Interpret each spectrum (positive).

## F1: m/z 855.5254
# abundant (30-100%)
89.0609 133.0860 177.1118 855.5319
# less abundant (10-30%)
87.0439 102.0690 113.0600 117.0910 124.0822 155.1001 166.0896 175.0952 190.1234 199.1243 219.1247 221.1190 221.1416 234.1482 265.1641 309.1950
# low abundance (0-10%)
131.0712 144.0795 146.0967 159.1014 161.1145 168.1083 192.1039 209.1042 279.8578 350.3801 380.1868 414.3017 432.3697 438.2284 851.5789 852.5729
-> Small ions: 159.1014 C8H15O3+, 146.0967 C10H12N+, 117.0910 C6H13O2+, 113.0600 C6H9O2+, 87.0439 C4H7O2+. tR 5.0 min.

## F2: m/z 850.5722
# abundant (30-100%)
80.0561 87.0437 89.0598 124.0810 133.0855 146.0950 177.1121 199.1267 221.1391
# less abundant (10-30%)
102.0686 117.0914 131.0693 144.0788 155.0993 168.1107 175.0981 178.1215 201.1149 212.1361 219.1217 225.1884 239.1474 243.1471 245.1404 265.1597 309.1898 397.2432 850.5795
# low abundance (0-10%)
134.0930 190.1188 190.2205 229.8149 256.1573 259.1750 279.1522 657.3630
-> Small ions: 117.0914 C6H13O2+, 89.0598 C4H9O2+. tR 5.0 min.

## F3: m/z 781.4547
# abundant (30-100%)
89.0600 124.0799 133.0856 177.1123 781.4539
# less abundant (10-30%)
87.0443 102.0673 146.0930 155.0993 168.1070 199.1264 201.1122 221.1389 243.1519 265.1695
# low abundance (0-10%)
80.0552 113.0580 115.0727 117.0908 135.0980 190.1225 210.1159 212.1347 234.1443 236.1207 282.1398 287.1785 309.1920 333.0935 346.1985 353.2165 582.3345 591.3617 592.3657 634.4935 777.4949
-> Small ions: 146.0930 C5H12N3O2+, 117.0908 C6H13O2+, 89.0600 C4H9O2+, 87.0443 C4H7O2+. tR 5.0 min.

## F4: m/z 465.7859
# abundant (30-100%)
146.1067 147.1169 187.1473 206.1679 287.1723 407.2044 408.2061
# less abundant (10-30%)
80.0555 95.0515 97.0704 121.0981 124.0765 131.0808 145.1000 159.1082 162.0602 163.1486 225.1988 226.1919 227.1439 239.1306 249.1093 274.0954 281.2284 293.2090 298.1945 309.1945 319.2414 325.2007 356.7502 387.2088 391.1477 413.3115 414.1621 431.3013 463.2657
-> Small ions: 163.1486 C12H19+, 147.1169 C11H15+. tR 5.0 min.

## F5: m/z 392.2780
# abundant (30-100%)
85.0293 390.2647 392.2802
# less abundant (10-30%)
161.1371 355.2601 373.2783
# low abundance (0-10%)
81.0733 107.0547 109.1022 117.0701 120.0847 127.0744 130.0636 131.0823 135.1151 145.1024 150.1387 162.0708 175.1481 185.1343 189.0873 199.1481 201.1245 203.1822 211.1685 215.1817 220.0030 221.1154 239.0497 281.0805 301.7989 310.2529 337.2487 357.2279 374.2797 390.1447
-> Small ions: 131.0823 C5H11N2O2+, 117.0701 C9H9+. tR 5.2 min.

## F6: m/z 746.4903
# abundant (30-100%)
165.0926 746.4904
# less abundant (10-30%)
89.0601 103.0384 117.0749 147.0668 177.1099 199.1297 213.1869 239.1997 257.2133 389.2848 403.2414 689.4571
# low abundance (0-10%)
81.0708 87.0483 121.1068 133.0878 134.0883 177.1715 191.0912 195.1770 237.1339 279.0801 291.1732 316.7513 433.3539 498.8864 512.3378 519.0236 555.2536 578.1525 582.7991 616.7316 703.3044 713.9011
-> Small ions: 147.0668 C7H7N4+, 89.0601 C4H9O2+. tR 5.2 min.

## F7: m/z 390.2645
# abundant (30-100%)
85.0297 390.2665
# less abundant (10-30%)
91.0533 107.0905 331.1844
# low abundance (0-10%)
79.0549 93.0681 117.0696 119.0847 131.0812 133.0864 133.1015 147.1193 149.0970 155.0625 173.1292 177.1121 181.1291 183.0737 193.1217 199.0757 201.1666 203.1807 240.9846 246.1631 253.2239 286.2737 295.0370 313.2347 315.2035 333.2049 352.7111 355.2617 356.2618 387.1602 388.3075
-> The ion is C23H36NO4+. tR 5.3 min.

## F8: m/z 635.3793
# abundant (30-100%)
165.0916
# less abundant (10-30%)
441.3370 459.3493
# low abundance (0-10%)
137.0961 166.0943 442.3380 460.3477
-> Tentative composition C35H55O10+. Confidence 0.73. tR 5.4 min.
Annotated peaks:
- 441.3370 C29H45O3+
- 165.0916 C10H13O2+
- 137.0961 C9H13O+

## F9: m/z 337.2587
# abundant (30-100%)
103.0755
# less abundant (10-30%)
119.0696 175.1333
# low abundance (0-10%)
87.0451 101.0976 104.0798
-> Tentative composition C17H37O6+. Another ion of the same compound would help confirm this. Confidence 0.84. tR 5.5 min.
Annotated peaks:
- 175.1333 C9H19O3+
- 119.0696 C5H11O3+
- 103.0755 C5H11O2+
- 87.0451 C4H7O2+

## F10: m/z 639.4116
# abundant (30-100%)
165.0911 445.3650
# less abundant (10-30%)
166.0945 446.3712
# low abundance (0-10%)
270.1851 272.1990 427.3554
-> Tentative composition C35H59O10+. Another ion of the same compound would help confirm this. Confidence 0.70. tR 5.5 min.
Annotated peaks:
- 165.0911 C10H13O2+

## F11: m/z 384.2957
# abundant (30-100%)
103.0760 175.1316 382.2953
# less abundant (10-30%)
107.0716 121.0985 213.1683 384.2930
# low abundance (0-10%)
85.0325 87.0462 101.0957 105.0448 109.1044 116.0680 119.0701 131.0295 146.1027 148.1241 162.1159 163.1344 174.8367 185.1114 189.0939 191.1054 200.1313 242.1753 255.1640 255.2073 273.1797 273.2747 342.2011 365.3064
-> The ion is C18H42NO7+. This scan alone may not settle the call. tR 5.5 min.

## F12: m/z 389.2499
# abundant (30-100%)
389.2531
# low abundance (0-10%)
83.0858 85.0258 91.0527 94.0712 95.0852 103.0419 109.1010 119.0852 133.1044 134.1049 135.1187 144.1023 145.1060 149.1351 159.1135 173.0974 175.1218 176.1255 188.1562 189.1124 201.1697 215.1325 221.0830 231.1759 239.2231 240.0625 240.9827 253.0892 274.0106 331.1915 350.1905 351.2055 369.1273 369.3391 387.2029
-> Small ions: 159.1135 C7H15N2O2+, 144.1023 C7H14NO2+, 119.0852 C9H11+, 109.1010 C8H13+, 95.0852 C7H11+, 83.0858 C6H11+. tR 5.5 min.

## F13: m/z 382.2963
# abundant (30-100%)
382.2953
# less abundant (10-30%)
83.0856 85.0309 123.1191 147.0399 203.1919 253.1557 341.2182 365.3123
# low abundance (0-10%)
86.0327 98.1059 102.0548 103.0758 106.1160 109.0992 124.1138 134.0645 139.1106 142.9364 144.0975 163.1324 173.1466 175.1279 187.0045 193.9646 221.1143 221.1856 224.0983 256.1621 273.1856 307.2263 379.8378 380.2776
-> Small ions: 103.0758 C5H11O2+, 102.0548 C4H8NO2+, 83.0856 C6H11+. tR 5.6 min.

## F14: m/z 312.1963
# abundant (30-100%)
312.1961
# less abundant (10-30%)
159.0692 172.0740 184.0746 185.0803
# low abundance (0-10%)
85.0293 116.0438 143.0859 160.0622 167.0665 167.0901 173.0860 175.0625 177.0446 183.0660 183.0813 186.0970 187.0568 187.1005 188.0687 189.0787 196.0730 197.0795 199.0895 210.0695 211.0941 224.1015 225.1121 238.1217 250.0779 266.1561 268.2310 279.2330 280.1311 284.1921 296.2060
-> Small ions: 143.0859 C11H11+. tR 5.7 min.

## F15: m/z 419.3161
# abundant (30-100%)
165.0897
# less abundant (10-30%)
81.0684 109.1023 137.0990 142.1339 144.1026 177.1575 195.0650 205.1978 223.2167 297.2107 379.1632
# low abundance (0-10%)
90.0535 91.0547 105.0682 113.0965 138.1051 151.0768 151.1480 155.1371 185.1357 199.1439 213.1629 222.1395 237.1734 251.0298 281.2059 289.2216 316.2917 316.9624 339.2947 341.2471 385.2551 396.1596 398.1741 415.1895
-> Ion C26H43O4+, likely [M+H]+ of C26H42O4; structure open. tR 5.9 min.

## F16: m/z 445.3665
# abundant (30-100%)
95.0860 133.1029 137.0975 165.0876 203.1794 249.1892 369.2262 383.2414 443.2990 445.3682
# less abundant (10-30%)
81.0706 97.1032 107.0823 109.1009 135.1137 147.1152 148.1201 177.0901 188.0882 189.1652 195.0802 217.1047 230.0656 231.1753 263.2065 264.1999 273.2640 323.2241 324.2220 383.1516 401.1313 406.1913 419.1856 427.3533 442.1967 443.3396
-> Tentative composition C29H49O3+. This scan alone may not settle the call. Some main peaks are unassigned, so the spectrum may be mixed. tR 5.9 min.

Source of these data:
Organism: Homo sapiens
Acquired on: maXis impact HD
This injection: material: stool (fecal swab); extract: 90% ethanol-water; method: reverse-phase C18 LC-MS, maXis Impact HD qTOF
Dataset: American Gut Phase 1 - Metabolomics
